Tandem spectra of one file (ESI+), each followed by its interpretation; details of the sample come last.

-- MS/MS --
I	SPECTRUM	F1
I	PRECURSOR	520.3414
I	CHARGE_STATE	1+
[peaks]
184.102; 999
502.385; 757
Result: Ion formula probably C26H51NO7P+. A better scan would help confirm this. tR 39.7 min. CE 35.

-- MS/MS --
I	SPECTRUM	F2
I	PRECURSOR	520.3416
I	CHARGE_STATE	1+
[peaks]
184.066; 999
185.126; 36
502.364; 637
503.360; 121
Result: Ion formula probably C26H51NO7P+. A better scan would help confirm this. tR 39.8 min. CE 35.

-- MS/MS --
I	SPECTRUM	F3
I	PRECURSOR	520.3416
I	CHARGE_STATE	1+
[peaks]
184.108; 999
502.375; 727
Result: Ion formula probably C26H51NO7P+. A better scan would help confirm this. tR 39.9 min. CE 35.

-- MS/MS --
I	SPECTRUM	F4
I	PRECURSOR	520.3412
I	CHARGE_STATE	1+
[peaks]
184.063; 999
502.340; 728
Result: Ion formula probably C26H51NO7P+. A better scan would help confirm this. tR 39.9 min. CE 35.

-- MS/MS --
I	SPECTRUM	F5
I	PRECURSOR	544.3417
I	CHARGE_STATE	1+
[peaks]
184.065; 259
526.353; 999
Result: Ion formula probably C28H51NO7P+. A better scan would help confirm this. Some main peaks are unassigned, so the spectrum may be mixed. tR 40.3 min. CE 35.

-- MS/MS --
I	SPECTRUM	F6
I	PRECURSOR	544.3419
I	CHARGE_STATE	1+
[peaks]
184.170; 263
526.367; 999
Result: Ion formula probably C28H51NO7P+. A better scan would help confirm this. Some main peaks are unassigned, so the spectrum may be mixed. tR 40.4 min. CE 35.

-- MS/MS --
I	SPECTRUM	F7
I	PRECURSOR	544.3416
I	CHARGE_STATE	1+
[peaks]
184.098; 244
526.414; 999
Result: Ion formula probably C28H51NO7P+. A better scan would help confirm this. Some main peaks are unassigned, so the spectrum may be mixed. tR 40.4 min. CE 35.

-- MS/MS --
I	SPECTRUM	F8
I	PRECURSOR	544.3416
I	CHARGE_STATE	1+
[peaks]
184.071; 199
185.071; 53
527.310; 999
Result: Ion formula probably C28H51NO7P+. A better scan would help confirm this. tR 40.4 min. CE 35.
Peak assignments: m/z 527.310 C28H48O7P+

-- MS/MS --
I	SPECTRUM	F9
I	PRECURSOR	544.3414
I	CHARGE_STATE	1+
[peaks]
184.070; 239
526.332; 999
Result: Ion formula probably C28H51NO7P+. A better scan would help confirm this. tR 40.4 min. CE 35.
Peak assignments: m/z 526.332 C28H49NO6P+

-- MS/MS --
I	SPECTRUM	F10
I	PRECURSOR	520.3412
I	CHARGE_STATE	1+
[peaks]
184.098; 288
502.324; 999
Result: Ion formula probably C26H51NO7P+. A better scan would help confirm this. tR 40.5 min. CE 35.

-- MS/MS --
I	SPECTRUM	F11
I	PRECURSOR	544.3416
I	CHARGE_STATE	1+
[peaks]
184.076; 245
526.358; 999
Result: Ion formula probably C28H51NO7P+. A better scan would help confirm this. Some main peaks are unassigned, so the spectrum may be mixed. tR 40.5 min. CE 35.

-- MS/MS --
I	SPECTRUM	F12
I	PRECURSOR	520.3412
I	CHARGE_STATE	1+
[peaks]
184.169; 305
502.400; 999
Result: Ion formula probably C26H51NO7P+. A better scan would help confirm this. Some main peaks are unassigned, so the spectrum may be mixed. tR 40.5 min. CE 35.

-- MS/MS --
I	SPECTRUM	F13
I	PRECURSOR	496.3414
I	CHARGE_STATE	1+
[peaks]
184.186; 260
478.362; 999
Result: Ion formula probably C24H51NO7P+. A better scan would help confirm this. Some main peaks are unassigned, so the spectrum may be mixed. tR 42.2 min. CE 35.

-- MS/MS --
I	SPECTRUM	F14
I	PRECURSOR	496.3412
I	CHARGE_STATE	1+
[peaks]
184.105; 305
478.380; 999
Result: Ion formula probably C24H51NO7P+. Some main peaks are unassigned, so the spectrum may be mixed. tR 42.2 min. CE 35.

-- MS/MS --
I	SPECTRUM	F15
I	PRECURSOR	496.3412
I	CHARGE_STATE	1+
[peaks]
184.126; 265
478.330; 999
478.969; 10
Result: Ion formula probably C24H51NO7P+. A better scan would help confirm this. tR 42.3 min. CE 35.
Peak assignments: m/z 478.330 C24H49NO6P+

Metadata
Listed for the study as a whole: Physcomitrium patens, blank sample
Acquired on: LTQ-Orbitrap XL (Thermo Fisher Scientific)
Sample: organism: Physcomitrium patens; tissue: gametophore; treatment: 34S treatment; strain: Gransden
Title: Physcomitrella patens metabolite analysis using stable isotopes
